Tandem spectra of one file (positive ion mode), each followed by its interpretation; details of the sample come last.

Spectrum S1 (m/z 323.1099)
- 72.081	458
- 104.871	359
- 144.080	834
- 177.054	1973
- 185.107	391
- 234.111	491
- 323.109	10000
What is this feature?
Low-mass fragments fit 144.080 C10H10N+, 72.081 C4H10N+. It comes off at 1.0 min.

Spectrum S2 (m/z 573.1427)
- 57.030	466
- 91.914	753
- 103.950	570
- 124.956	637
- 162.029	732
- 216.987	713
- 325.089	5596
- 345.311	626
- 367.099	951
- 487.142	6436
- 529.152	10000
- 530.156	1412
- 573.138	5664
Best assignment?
Neutral losses: CO2 to 529.152, C3H2O3 to 487.142. It comes off at 0.5 min.

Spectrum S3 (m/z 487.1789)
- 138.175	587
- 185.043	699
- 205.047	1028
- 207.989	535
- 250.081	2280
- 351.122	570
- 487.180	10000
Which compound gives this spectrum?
Tentative composition C20H32NaO12+. Estimated probability 0.69. It comes off at 0.8 min.
Structure candidates for C20H32O12 [M+Na]+, most likely first: COc1cc(CC(O)CO)cc(OC)c1OC(CO)COC1OC(CO)C(O)C(O)C1O (in silico) (15%); not listed (85%)
Fragment ions: 185.043 C6H10NaO5+; 205.047 C9H10NaO4+; 250.081 C11H15NaO5+•; 487.180 C20H32NaO12+ (precursor)

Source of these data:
Source given for the study: C57BL/6N
MS platform: Q Exactive
Sample metadata: latitude and longitude as deposited: 42.06 N, 87.67 W; time: surgery; material: rodent bedding; extract: methanol-water (1:1); method: C18 reverse phase, positive mode, Q Exactive
Data set: ONR Primary - Stool
